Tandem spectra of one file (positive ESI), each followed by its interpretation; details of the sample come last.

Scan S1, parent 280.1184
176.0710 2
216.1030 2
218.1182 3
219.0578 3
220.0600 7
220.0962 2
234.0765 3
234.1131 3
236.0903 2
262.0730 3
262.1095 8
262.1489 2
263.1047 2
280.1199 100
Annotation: Losses from the precursor: CH2O2 to 234.1131, C2H6O to 234.0765, C2H4O2 to 220.0962, CH2O2 + H2O to 216.1030. Formula: undetermined. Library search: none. Retention 1.0 min.

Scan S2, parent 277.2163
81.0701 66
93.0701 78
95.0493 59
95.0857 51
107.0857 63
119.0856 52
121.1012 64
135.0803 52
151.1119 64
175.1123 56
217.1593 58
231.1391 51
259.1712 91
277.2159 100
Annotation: Composition C18H29O2+; not identified further. Confidence 1.00. Retention 9.5 min.
Fragment ions: 277.2159 C18H29O2+ (precursor) | 217.1593 C15H21O+ | 175.1123 C12H15O+ | 151.1119 C10H15O+ | 135.0803 C9H11O+ | 121.1012 C9H13+ | 119.0856 C9H11+ | 107.0857 C8H11+ | 95.0857 C7H11+ | 95.0493 C6H7O+ | 93.0701 C7H9+ | 81.0701 C6H9+

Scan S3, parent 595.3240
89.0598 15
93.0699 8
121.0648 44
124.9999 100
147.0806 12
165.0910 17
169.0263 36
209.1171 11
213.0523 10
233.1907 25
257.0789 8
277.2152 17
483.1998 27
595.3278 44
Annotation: Low-mass fragments fit 165.0910 C10H13O2+, 121.0648 C8H9O+, 93.0699 C7H9+, 89.0598 C4H9O2+. Formula candidates: C28H52O11P+ (score 0.39, explains 95%); C33H48NaO8+ (score 0.27, explains 95%). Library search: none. Retention 9.8 min.

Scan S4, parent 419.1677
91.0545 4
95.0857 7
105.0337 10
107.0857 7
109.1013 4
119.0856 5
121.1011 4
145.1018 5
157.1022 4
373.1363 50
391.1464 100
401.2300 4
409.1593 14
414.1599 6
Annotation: Low-mass fragments fit 119.0856 C9H11+, 107.0857 C8H11+, 95.0857 C7H11+. Formula: undetermined. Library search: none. Retention 10.0 min.

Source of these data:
Source given for the study: environmental samples
Instrument: Q Exactive
Method: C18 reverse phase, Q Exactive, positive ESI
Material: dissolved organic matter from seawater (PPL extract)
Extract: solid phase extraction (PPL), methanol
Dataset: Lab ETNP 2017 and 2018
Accession: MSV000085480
